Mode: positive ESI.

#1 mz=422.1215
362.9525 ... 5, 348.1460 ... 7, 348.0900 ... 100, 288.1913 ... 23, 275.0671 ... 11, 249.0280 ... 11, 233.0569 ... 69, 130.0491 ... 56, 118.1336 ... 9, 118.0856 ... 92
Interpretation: No annotation. RT = 2.4 min

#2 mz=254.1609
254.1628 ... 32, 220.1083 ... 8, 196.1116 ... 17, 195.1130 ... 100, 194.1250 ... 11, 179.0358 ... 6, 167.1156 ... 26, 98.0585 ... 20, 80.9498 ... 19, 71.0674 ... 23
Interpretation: Tentatively Verpacamide A, NC(N)=NCCCC1NC(=O)C2CCCN2C1=O or a related isomer (C11H19N5O2, [M+H]+). Likely class: Carboxylic acids and derivatives. This scan alone may not settle the call. RT = 2.7 min.
Chance of each structure for C11H19N5O2 [M+H]+: Verpacamide A, NC(N)=NCCCC1NC(=O)C2CCCN2C1=O, p=62%; something else, p=38%
Peaks: 167.1156 = C7H13N5+•; 195.1130 = C10H15N2O2+; 254.1628 = C11H20N5O2+ (precursor)

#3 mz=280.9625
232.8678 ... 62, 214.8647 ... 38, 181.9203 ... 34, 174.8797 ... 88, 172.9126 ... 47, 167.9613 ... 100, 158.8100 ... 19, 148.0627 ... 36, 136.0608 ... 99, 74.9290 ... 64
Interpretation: Likely inorganic or metal-containing ion. RT = 3.0 min

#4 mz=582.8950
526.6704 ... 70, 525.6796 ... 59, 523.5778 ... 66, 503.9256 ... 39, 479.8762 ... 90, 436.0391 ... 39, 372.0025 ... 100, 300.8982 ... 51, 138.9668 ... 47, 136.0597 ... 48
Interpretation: Likely inorganic or metal-containing ion. RT = 3.2 min

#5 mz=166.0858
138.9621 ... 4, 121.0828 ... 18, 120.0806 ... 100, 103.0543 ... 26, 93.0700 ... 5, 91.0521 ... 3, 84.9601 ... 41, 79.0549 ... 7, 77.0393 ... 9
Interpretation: [M+H]+ of C9H11NO2; best candidate, uncertain: Phenylalanine, NC(Cc1ccccc1)C(=O)O. Likely class: Carboxylic acids and derivatives. RT = 3.5 min.
Chance of each structure for C9H11NO2 [M+H]+: Phenylalanine, NC(Cc1ccccc1)C(=O)O, p=58%; something else, p=42%
Peaks: 77.0393 = C6H5+; 79.0549 = C6H7+; 93.0700 = C7H9+; 103.0543 = C8H7+; 120.0806 = C8H10N+

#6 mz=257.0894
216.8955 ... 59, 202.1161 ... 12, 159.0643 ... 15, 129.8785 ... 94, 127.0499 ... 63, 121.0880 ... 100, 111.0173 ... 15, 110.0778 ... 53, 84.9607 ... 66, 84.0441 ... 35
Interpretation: [M+Na]+ of C12H14N2O3, probably 4-Hydroxymephenytoin, CCC1(c2ccc(O)cc2)NC(=O)N(C)C1=O. Much of the strong signal is not assigned to this ion. RT = 4.4 min

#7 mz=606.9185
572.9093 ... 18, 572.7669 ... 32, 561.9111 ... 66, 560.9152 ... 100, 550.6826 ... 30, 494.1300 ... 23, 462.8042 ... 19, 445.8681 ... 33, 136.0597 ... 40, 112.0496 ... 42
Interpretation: Likely inorganic or metal-containing ion. RT = 4.6 min

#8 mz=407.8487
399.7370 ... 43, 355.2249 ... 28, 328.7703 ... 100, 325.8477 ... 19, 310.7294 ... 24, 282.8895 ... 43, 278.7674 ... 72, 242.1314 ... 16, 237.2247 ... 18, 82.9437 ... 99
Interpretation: Likely inorganic or metal-containing ion. RT = 4.7 min

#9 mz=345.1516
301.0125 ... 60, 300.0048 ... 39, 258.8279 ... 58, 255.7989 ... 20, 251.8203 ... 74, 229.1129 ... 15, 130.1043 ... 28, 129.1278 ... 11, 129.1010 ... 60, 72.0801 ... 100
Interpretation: No confident match or formula. RT = 4.7 min

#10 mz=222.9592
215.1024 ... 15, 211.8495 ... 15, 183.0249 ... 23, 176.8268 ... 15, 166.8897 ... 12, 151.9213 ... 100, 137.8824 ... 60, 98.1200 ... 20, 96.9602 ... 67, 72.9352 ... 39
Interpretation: Likely inorganic or metal-containing ion. RT = 4.8 min

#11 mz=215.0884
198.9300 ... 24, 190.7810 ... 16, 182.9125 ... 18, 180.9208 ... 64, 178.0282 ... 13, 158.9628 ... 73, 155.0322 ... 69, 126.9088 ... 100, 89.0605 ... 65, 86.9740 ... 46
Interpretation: No annotation. RT = 5.1 min

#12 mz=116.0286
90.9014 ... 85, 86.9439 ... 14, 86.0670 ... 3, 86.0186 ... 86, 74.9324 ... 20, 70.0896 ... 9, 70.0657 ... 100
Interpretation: Losses from the precursor: CH2O to 86.0186. RT = 5.5 min

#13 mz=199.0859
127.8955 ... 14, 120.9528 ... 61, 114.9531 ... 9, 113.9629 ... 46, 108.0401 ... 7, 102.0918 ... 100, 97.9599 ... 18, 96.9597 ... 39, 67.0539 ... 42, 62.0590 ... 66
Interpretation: No annotation. RT = 5.8 min

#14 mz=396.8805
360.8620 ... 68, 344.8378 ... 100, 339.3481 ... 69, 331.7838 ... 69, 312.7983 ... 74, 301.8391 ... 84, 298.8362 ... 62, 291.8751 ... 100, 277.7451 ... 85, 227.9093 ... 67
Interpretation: Likely inorganic or metal-containing ion. RT = 5.9 min

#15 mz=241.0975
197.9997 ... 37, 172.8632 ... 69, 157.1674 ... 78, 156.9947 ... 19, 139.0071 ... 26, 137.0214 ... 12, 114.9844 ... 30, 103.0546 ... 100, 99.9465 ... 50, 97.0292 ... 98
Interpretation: Not annotated. RT = 6.3 min

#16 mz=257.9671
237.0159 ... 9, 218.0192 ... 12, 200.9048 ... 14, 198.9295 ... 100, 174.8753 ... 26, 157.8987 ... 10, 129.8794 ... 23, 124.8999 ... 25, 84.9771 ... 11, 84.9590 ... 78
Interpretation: Likely inorganic or metal-containing ion. RT = 6.7 min

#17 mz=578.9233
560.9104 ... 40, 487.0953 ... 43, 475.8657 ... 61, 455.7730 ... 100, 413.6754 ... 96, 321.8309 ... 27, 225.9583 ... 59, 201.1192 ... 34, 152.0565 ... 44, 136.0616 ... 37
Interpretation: Likely inorganic or metal-containing ion. RT = 7.1 min

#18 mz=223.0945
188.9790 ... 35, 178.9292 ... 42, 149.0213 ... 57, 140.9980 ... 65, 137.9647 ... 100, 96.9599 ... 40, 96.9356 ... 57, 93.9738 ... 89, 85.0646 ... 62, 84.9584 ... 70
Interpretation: Unassigned. RT = 7.3 min

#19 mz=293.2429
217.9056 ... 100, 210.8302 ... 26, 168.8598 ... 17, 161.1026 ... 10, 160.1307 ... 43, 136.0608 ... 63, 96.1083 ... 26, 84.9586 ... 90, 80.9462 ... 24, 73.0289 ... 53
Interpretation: Ion formula probably C14H33N2O4+. Much of the strong signal is not assigned to this ion. RT = 7.5 min

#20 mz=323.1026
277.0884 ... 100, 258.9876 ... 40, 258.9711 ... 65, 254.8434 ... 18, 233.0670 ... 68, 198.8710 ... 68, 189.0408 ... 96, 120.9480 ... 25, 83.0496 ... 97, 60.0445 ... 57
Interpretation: No annotation. RT = 8.2 min

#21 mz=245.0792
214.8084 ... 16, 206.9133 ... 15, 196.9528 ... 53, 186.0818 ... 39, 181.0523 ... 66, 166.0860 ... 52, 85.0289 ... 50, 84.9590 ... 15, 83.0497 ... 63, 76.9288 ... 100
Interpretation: No confident match or formula. RT = 8.4 min

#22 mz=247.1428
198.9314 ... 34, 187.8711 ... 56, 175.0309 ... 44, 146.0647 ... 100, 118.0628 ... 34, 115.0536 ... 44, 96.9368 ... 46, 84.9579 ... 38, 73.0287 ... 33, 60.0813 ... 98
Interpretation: The ion is C14H19N2O2+. This scan alone may not settle the call. Much of the strong signal is not assigned to this ion. RT = 8.6 min

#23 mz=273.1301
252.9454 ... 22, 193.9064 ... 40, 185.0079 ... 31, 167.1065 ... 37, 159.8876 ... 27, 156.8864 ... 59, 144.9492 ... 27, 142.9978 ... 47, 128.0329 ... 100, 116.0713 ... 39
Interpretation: Unknown. RT = 8.8 min

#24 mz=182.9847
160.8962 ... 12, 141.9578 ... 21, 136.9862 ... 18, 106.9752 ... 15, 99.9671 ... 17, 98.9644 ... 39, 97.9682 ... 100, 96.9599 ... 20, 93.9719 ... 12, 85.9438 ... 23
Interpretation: Likely inorganic or metal-containing ion. RT = 9.1 min

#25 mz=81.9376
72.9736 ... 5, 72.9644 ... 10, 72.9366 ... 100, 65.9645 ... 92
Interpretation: Likely inorganic or metal-containing ion. RT = 9.3 min

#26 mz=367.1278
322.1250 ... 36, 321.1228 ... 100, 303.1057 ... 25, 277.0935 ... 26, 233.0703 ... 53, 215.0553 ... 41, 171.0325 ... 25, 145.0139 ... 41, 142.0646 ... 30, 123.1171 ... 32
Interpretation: Ion formula probably C20H19N2O5+. RT = 9.3 min.
Peaks: 142.0646 = C10H8N+; 145.0139 = C5H5O5+; 233.0703 = C15H9N2O+; 277.0935 = C14H15NO5+•; 321.1228 = C19H17N2O3+

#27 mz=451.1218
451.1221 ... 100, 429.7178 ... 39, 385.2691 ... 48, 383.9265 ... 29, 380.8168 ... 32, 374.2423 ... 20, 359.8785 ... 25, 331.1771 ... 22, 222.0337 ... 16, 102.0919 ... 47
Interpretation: Unassigned. RT = 9.3 min

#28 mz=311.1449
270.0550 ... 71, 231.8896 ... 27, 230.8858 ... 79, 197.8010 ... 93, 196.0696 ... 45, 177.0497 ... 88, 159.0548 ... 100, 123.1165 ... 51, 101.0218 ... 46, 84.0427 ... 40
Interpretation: No annotation. RT = 10.0 min

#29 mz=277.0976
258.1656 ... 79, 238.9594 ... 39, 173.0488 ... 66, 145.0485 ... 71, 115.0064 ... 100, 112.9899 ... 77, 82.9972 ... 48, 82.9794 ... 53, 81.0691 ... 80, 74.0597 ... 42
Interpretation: Not annotated. RT = 10.1 min

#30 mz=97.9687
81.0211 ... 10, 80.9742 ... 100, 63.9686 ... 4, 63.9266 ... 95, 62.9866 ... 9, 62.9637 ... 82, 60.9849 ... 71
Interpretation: Likely inorganic or metal-containing ion. RT = 10.6 min

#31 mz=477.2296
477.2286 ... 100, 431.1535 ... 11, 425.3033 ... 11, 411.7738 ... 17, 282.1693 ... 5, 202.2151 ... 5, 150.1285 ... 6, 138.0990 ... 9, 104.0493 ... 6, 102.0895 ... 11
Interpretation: Not annotated. RT = 10.6 min

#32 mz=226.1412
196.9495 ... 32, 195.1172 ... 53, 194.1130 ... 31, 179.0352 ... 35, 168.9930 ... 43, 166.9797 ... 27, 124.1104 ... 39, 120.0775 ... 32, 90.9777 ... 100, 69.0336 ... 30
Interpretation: No annotation. RT = 11.2 min

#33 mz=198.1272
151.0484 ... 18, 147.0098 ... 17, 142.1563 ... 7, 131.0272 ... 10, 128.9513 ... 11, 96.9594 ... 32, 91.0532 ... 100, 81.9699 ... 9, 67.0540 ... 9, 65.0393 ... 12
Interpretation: Ion formula probably C14H16N+. Likely class: Benzene and substituted derivatives. RT = 11.2 min.
Peaks: 65.0393 = C5H5+; 67.0540 = C5H7+; 91.0532 = C7H7+

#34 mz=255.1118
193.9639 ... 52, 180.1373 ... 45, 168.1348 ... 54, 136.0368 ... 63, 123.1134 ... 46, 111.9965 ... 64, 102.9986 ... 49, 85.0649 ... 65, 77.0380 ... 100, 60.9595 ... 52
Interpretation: No annotation. RT = 11.6 min

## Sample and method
Organism or sample type: Homo sapiens
MS platform: 6540 Q-TOF LC/MS
Study design: Human MAIT cells from healthy donors were stimulated for 16 h with cytokines (IL-12/IL-18), anti-CD3/CD28 antibodies or both, and compared with unstimulated cells. The study asks how TCR-dependent and TCR-independent stimulation change the intracellular metabolome.
Sample metadata: treatment: unstimulated control; material: MAIT cells (CD161+ TCR Va7.2+), intracellular extract; time: 16 h
Dataset: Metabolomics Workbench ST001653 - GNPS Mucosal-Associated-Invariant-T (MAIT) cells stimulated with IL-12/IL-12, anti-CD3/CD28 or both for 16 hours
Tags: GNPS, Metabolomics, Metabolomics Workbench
